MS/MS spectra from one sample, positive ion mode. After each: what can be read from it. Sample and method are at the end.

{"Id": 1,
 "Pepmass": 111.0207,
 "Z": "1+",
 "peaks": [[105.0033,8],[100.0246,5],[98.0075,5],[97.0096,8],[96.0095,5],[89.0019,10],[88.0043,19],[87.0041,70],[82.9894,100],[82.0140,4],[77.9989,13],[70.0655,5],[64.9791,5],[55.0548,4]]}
Mass differences fit C2H4 to 82.9894. It comes off at 3.2 min.

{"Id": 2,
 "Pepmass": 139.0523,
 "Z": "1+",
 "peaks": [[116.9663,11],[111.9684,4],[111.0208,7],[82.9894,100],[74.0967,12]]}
[M+H]+ of C4H11O3P; best candidate, uncertain: diethyl phosphonate, CCO[PH](=O)OCC. It comes off at 3.2 min.
Assigned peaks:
- 82.9894 = H4O3P+
- 111.0208 = C2H8O3P+
Possible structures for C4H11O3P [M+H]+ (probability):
- 55% diethyl phosphonate, CCO[PH](=O)OCC
- 45% something else

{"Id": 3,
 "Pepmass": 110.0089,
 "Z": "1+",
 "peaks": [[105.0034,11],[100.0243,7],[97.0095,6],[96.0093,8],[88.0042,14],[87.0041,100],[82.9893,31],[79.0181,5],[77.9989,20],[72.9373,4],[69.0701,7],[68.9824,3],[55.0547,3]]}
Likely magnesium adduct ion: MgC3H4NO2+. It comes off at 3.2 min.

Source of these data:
Mass spectrometer: Q Exactive
Study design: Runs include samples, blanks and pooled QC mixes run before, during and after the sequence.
Data set: Laboratory UC Berkeley Metabolomics
